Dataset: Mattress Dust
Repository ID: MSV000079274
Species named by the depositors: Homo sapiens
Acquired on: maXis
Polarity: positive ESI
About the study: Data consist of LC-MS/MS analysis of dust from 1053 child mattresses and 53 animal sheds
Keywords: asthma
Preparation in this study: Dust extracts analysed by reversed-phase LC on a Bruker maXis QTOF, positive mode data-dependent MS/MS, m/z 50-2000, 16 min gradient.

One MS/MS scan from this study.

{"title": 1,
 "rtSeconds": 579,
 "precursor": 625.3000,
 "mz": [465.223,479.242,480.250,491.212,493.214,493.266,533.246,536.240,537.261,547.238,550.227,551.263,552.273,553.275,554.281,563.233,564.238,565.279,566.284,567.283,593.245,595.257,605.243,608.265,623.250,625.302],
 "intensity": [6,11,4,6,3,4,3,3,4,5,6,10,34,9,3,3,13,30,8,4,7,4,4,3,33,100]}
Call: Precursor loses C2H4O2 to 565.279, C6H10O4 to 479.242.
